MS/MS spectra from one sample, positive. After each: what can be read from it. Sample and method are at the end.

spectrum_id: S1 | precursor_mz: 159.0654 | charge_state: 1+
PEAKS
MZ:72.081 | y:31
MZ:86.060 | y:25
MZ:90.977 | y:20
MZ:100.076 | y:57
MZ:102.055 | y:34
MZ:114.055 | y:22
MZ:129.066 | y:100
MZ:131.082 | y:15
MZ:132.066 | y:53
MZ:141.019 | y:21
Ion formula probably C7H11O4+. The call may need more than this one scan. Some main peaks are unassigned, so the spectrum may be mixed. RT 0.6 min.

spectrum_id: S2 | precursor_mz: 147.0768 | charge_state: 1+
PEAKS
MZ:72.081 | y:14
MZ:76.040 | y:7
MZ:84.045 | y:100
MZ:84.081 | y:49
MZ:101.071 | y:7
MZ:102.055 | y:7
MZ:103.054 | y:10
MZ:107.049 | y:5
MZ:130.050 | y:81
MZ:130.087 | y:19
[M+H]+ of C5H10N2O3, probably Glutamine, NC(=O)CCC(N)C(=O)O. Likely class: Carboxylic acids and derivatives. RT 0.5 min.
Chance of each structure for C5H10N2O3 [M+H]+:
Glutamine, NC(=O)CCC(N)C(=O)O, p=0.88
something else, p=0.12
Peaks:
130.050 C5H8NO3+
102.055 C4H8NO2+
101.071 C4H9N2O+
84.045 C4H6NO+
76.040 C2H6NO2+
72.081 C4H10N+

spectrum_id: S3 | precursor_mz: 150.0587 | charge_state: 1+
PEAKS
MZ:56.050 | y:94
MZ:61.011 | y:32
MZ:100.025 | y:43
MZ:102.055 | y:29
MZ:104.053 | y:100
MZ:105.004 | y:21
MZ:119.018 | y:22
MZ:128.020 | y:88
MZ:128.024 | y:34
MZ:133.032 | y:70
[M+H]+ of C5H11NO2S, probably Methionine, CSCCC(N)C(=O)O. RT 0.6 min.

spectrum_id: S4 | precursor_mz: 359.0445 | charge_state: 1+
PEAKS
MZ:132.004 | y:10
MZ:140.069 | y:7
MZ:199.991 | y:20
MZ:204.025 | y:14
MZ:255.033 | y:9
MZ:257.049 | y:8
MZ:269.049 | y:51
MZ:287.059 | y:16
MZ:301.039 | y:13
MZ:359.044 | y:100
Ranked ion formulas (unconfirmed): C15H11N4O5S+ (88% of fragment height). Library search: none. RT 0.6 min.

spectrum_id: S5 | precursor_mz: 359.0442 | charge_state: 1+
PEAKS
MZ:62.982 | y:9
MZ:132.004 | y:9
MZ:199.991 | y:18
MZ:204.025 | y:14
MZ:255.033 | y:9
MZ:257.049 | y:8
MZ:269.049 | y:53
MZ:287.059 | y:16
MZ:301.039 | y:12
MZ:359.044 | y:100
Ranked ion formulas (unconfirmed): C15H11N4O5S+ (92% of fragment height). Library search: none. RT 0.5 min.

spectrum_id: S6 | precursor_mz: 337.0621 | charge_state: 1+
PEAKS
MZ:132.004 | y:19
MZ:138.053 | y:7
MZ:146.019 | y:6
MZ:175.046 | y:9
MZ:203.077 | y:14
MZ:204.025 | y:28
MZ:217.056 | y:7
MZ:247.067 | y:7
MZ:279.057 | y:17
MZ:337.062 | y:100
Ranked ion formulas (unconfirmed): C9H13N4O10+ (86% of fragment height). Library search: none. RT 0.5 min.

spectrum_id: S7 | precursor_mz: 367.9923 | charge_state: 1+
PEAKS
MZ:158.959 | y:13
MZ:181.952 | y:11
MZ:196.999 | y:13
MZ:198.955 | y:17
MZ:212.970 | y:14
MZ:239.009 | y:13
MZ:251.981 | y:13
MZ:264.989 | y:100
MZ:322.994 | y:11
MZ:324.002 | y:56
Reads as iron adduct ion (FeC9H14NO11+). This scan alone may not settle the call. RT 0.5 min.

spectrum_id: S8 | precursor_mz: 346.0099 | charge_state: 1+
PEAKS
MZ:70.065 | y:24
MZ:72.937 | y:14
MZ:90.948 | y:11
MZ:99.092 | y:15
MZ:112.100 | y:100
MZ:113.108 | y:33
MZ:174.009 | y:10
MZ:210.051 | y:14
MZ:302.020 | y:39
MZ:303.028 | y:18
Reads as iron adduct ion (FeC10H14N2O8+). RT 0.5 min.

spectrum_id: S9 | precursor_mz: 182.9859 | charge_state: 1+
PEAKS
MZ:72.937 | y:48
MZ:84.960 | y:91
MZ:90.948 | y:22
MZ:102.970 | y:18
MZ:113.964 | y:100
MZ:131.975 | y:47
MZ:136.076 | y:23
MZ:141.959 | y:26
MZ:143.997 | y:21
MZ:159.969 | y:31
Reads as inorganic or metal-containing ion. RT 0.6 min.

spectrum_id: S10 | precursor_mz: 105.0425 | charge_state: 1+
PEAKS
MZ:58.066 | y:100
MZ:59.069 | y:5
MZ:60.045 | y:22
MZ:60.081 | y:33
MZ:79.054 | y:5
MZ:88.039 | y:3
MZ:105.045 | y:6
The ion is C4H6N2Na+. Another ion of the same compound would help confirm this. RT 0.6 min.

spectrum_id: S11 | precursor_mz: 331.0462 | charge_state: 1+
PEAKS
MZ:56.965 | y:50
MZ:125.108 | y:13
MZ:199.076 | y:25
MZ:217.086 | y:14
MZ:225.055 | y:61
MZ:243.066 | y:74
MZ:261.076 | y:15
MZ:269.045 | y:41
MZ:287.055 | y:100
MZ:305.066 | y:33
Losses from the precursor: CO2 to 287.055. Small ions: 125.108 C7H13N2+. No formula scored well. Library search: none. RT 0.5 min.

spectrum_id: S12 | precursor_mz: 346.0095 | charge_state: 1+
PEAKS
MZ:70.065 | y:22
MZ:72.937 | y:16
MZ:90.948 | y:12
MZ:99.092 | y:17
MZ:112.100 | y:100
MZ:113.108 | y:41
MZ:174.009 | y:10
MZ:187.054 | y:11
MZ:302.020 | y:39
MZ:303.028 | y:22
Reads as iron adduct ion (FeC10H14N2O8+). RT 0.7 min.

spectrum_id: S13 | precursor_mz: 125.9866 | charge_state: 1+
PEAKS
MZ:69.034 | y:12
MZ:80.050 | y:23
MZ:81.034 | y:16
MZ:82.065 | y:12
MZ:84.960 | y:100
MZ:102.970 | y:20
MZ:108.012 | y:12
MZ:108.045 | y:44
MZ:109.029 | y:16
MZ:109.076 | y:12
No formula scored well. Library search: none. RT 0.7 min.

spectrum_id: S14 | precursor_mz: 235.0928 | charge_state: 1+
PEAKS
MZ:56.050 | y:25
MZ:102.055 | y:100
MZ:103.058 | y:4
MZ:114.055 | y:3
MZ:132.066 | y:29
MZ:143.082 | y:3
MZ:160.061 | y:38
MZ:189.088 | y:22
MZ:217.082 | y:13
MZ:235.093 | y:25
Tentatively Ethylenediaminetriacetic acid, O=C(O)CNCCN(CC(=O)O)CC(=O)O (C8H14N2O6, [M+H]+). Likely class: Carboxylic acids and derivatives. RT 0.4 min.
Chance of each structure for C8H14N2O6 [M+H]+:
Ethylenediaminetriacetic acid, O=C(O)CNCCN(CC(=O)O)CC(=O)O, p=0.56
something else, p=0.44
Peaks:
235.093 C8H15N2O6+ precursor
217.082 C8H13N2O5+
189.088 C7H13N2O4+
160.061 C6H10NO4+
132.066 C5H10NO3+
102.055 C4H8NO2+
56.050 C3H6N+

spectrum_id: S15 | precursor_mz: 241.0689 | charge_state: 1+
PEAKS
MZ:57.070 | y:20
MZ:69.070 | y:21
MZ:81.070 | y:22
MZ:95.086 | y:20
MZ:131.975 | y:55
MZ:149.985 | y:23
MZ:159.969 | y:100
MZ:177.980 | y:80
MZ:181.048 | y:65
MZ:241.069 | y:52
The ion is C9H14NaO6+. Some main peaks are unassigned, so the spectrum may be mixed. RT 0.2 min.

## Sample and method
Species: Mus musculus
Mass spectrometer: Q Exactive
Preparation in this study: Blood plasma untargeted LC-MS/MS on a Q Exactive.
Sample metadata: material: blood plasma; time: 10 weeks
Study: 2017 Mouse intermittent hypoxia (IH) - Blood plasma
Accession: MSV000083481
